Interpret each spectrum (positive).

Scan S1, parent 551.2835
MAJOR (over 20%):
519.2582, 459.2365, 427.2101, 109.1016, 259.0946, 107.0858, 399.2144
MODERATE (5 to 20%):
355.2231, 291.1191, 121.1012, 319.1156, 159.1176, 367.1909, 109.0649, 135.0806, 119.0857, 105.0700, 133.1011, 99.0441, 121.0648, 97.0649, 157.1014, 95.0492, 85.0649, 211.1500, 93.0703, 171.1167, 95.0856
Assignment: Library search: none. No confident formula. Low-mass fragments fit 171.1167 C13H15+, 159.1176 C12H15+, 157.1014 C12H13+, 135.0806 C9H11O+, 133.1011 C10H13+, 121.1012 C9H13+, 121.0648 C8H9O+, 119.0857 C9H11+, 109.1016 C8H13+, 109.0649 C7H9O+, 107.0858 C8H11+, 105.0700 C8H9+, 99.0441 C5H7O2+, 97.0649 C6H9O+, 95.0856 C7H11+, 95.0492 C6H7O+, 93.0703 C7H9+, 85.0649 C5H9O+. RT = 8.7 min

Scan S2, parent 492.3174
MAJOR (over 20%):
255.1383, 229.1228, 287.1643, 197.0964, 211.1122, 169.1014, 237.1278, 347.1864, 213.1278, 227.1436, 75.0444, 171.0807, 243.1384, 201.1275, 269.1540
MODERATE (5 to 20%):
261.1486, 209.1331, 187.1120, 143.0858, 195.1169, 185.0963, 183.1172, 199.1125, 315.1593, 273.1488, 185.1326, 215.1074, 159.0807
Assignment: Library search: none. No confident formula. Low-mass fragments fit 169.1014 C13H13+, 143.0858 C11H11+, 75.0444 C3H7O2+. RT = 8.8 min

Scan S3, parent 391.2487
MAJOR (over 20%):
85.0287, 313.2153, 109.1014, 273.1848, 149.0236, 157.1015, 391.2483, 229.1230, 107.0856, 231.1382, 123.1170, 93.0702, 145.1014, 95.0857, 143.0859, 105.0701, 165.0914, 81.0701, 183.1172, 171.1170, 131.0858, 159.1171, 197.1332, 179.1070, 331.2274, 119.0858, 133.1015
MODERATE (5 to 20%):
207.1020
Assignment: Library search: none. No confident formula. Low-mass fragments fit 171.1170 C13H15+, 165.0914 C10H13O2+, 159.1171 C12H15+, 157.1015 C12H13+, 145.1014 C11H13+, 143.0859 C11H11+, 133.1015 C10H13+, 131.0858 C10H11+, 123.1170 C9H15+, 119.0858 C9H11+, 109.1014 C8H13+, 107.0856 C8H11+, 105.0701 C8H9+, 95.0857 C7H11+, 93.0702 C7H9+, 85.0287 C4H5O2+, 81.0701 C6H9+. RT = 9.0 min

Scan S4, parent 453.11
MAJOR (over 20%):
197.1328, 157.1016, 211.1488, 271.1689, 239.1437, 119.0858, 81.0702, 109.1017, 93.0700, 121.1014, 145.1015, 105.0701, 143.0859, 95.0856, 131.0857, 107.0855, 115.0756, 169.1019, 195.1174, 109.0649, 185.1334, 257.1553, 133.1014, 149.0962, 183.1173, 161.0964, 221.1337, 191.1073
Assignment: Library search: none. No confident formula. Low-mass fragments fit 169.1019 C13H13+, 157.1016 C12H13+, 149.0962 C10H13O+, 145.1015 C11H13+, 143.0859 C11H11+, 133.1014 C10H13+, 131.0857 C10H11+, 121.1014 C9H13+, 119.0858 C9H11+, 115.0756 C6H11O2+, 109.1017 C8H13+, 109.0649 C7H9O+, 107.0855 C8H11+, 105.0701 C8H9+, 95.0856 C7H11+, 93.0700 C7H9+, 81.0702 C6H9+. RT = 9.1 min

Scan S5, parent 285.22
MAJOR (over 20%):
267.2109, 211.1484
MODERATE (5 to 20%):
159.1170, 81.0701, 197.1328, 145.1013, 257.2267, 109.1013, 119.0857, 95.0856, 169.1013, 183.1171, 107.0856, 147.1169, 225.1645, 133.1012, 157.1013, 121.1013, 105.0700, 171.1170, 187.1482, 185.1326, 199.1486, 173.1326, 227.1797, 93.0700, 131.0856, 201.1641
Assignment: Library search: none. No confident formula. Low-mass fragments fit 173.1326 C13H17+, 171.1170 C13H15+, 169.1013 C13H13+, 159.1170 C12H15+, 157.1013 C12H13+, 147.1169 C11H15+, 145.1013 C11H13+, 133.1012 C10H13+, 131.0856 C10H11+, 121.1013 C9H13+, 119.0857 C9H11+, 109.1013 C8H13+, 107.0856 C8H11+, 105.0700 C8H9+, 95.0856 C7H11+, 93.0700 C7H9+, 81.0701 C6H9+. RT = 9.2 min

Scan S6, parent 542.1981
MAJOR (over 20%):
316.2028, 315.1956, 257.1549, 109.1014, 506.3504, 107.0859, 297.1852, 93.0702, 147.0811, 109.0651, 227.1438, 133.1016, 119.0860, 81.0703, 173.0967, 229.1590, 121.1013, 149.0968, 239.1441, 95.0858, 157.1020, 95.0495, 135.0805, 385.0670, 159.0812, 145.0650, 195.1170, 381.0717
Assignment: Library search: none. No confident formula. Low-mass fragments fit 149.0968 C10H13O+, 135.0805 C9H11O+, 133.1016 C10H13+, 121.1013 C9H13+, 119.0860 C9H11+, 109.1014 C8H13+, 109.0651 C7H9O+, 107.0859 C8H11+, 95.0858 C7H11+, 95.0495 C6H7O+, 93.0702 C7H9+, 81.0703 C6H9+. RT = 9.2 min

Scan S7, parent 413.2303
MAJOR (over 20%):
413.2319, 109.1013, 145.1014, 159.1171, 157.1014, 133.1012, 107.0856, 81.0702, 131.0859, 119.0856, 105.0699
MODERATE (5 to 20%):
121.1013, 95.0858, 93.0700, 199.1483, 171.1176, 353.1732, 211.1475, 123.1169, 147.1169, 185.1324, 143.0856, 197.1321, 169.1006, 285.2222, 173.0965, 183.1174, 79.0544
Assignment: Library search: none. No confident formula. Low-mass fragments fit 171.1176 C13H15+, 159.1171 C12H15+, 157.1014 C12H13+, 147.1169 C11H15+, 145.1014 C11H13+, 143.0856 C11H11+, 133.1012 C10H13+, 131.0859 C10H11+, 123.1169 C9H15+, 121.1013 C9H13+, 119.0856 C9H11+, 109.1013 C8H13+, 107.0856 C8H11+, 105.0699 C8H9+, 95.0858 C7H11+, 93.0700 C7H9+, 81.0702 C6H9+, 79.0544 C6H7+. RT = 9.3 min

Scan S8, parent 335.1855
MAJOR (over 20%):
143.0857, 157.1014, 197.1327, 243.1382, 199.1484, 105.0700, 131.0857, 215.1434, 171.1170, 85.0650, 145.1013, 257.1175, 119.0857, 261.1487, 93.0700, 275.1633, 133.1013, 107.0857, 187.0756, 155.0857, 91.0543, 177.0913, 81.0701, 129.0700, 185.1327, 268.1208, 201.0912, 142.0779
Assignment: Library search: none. No confident formula. Low-mass fragments fit 171.1170 C13H15+, 157.1014 C12H13+, 155.0857 C12H11+, 145.1013 C11H13+, 143.0857 C11H11+, 133.1013 C10H13+, 131.0857 C10H11+, 129.0700 C10H9+, 119.0857 C9H11+, 107.0857 C8H11+, 105.0700 C8H9+, 93.0700 C7H9+, 91.0543 C7H7+, 85.0650 C5H9O+, 81.0701 C6H9+. Often a marker: 91.0543 (benzyl or tropylium); isomers are possible. RT = 9.5 min

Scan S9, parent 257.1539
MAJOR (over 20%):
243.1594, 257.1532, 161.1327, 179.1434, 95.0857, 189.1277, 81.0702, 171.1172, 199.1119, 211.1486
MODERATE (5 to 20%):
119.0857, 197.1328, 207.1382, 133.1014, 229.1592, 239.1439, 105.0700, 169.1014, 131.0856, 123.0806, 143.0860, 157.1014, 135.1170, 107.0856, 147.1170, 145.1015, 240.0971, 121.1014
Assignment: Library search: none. No confident formula. Low-mass fragments fit 171.1172 C13H15+, 169.1014 C13H13+, 161.1327 C12H17+, 157.1014 C12H13+, 147.1170 C11H15+, 145.1015 C11H13+, 143.0860 C11H11+, 135.1170 C10H15+, 133.1014 C10H13+, 131.0856 C10H11+, 123.0806 C8H11O+, 121.1014 C9H13+, 119.0857 C9H11+, 107.0856 C8H11+, 105.0700 C8H9+, 95.0857 C7H11+, 81.0702 C6H9+. RT = 9.6 min

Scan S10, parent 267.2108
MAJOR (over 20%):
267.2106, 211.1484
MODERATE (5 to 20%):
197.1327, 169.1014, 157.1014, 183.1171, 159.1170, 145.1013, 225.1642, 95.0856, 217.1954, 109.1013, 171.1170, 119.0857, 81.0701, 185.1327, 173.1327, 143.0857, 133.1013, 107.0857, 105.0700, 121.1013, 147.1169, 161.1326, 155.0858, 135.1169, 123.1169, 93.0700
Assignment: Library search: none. No confident formula. Low-mass fragments fit 173.1327 C13H17+, 171.1170 C13H15+, 169.1014 C13H13+, 161.1326 C12H17+, 159.1170 C12H15+, 157.1014 C12H13+, 155.0858 C12H11+, 147.1169 C11H15+, 145.1013 C11H13+, 143.0857 C11H11+, 135.1169 C10H15+, 133.1013 C10H13+, 123.1169 C9H15+, 121.1013 C9H13+, 119.0857 C9H11+, 109.1013 C8H13+, 107.0857 C8H11+, 105.0700 C8H9+, 95.0856 C7H11+, 93.0700 C7H9+, 81.0701 C6H9+. RT = 9.8 min

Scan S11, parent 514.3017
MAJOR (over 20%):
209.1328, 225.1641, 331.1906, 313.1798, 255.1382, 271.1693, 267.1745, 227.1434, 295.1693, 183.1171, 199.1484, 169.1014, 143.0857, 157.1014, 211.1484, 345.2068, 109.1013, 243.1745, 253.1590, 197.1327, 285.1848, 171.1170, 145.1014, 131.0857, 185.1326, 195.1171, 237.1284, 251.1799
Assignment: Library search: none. No confident formula. Low-mass fragments fit 171.1170 C13H15+, 169.1014 C13H13+, 157.1014 C12H13+, 145.1014 C11H13+, 143.0857 C11H11+, 131.0857 C10H11+, 109.1013 C8H13+. RT = 9.8 min

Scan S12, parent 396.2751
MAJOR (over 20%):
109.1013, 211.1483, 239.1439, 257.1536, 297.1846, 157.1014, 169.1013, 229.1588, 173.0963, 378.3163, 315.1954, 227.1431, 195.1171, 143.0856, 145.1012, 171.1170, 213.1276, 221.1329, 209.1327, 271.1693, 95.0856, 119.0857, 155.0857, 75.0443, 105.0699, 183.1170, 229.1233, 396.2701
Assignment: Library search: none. No confident formula. Low-mass fragments fit 171.1170 C13H15+, 169.1013 C13H13+, 157.1014 C12H13+, 155.0857 C12H11+, 145.1012 C11H13+, 143.0856 C11H11+, 119.0857 C9H11+, 109.1013 C8H13+, 105.0699 C8H9+, 95.0856 C7H11+, 75.0443 C3H7O2+. RT = 10.0 min

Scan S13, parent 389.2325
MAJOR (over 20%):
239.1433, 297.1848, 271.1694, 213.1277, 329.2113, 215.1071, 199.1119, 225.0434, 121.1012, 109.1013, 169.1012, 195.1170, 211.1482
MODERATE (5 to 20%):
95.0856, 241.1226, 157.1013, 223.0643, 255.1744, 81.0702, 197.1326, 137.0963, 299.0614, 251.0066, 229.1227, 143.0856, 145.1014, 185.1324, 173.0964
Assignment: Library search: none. No confident formula. Low-mass fragments fit 169.1012 C13H13+, 157.1013 C12H13+, 145.1014 C11H13+, 143.0856 C11H11+, 137.0963 C9H13O+, 121.1012 C9H13+, 109.1013 C8H13+, 95.0856 C7H11+, 81.0702 C6H9+. RT = 10.5 min

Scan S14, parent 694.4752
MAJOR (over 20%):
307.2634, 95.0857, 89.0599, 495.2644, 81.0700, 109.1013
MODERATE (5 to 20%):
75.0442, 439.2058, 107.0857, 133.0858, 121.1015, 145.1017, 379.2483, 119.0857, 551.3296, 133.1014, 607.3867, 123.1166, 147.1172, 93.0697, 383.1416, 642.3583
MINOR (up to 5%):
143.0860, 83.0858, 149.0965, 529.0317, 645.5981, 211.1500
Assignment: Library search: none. No confident formula. Low-mass fragments fit 147.1172 C11H15+, 145.1017 C11H13+, 133.1014 C10H13+, 133.0858 C6H13O3+, 123.1166 C9H15+, 121.1015 C9H13+, 119.0857 C9H11+, 109.1013 C8H13+, 107.0857 C8H11+, 95.0857 C7H11+, 93.0697 C7H9+, 89.0599 C4H9O2+, 81.0700 C6H9+, 75.0442 C3H7O2+. Often a marker: 89.0599 (polyethylene glycol unit); isomers are possible. RT = 11.1 min

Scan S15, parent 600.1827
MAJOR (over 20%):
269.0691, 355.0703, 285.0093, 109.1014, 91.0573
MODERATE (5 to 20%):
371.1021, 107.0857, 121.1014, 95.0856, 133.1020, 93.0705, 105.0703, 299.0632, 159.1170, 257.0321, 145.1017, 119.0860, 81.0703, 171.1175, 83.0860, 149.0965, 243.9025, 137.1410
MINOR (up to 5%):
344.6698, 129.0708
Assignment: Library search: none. No confident formula. Low-mass fragments fit 171.1175 C13H15+, 159.1170 C12H15+, 149.0965 C10H13O+, 145.1017 C11H13+, 121.1014 C9H13+, 119.0860 C9H11+, 109.1014 C8H13+, 107.0857 C8H11+, 105.0703 C8H9+, 95.0856 C7H11+, 93.0705 C7H9+, 83.0860 C6H11+, 81.0703 C6H9+. RT = 11.4 min

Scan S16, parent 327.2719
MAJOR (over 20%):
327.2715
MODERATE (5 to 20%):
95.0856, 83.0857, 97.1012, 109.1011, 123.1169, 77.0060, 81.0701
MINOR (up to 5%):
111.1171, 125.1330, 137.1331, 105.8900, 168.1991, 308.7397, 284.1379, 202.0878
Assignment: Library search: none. No confident formula. Low-mass fragments fit 137.1331 C10H17+, 125.1330 C9H17+, 123.1169 C9H15+, 111.1171 C8H15+, 109.1011 C8H13+, 97.1012 C7H13+, 95.0856 C7H11+, 83.0857 C6H11+, 81.0701 C6H9+. RT = 11.5 min

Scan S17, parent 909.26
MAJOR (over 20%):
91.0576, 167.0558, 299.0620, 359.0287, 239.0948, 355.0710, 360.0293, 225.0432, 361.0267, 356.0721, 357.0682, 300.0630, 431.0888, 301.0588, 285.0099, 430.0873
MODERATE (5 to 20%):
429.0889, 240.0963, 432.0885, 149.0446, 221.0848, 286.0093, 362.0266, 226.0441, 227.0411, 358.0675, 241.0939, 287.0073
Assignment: Reads as siloxane background ion. Confidence 0.95. RT = 11.8 min

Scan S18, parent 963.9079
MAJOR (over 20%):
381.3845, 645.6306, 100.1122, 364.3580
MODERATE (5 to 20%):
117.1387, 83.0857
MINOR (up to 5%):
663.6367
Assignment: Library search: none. No confident formula. Low-mass fragments fit 117.1387 C6H17N2+, 100.1122 C6H14N+, 83.0857 C6H11+. RT = 12.4 min

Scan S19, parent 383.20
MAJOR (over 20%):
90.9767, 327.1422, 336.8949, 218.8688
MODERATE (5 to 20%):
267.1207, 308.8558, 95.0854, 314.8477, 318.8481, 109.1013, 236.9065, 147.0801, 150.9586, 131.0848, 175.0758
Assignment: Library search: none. No confident formula. Low-mass fragments fit 109.1013 C8H13+, 95.0854 C7H11+. RT = 13.1 min

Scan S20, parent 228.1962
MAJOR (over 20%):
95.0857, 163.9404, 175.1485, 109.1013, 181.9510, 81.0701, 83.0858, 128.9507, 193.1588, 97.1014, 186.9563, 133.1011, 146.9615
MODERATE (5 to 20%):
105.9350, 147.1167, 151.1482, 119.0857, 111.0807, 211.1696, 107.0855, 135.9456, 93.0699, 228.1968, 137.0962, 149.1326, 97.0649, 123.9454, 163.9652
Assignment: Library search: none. No confident formula. Low-mass fragments fit 151.1482 C11H19+, 111.0807 C7H11O+, 109.1013 C8H13+, 97.1014 C7H13+, 97.0649 C6H9O+, 95.0857 C7H11+, 83.0858 C6H11+, 81.0701 C6H9+. RT = 13.5 min

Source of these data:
Source given for the study: environmental samples
MS platform: Q Exactive
Preparation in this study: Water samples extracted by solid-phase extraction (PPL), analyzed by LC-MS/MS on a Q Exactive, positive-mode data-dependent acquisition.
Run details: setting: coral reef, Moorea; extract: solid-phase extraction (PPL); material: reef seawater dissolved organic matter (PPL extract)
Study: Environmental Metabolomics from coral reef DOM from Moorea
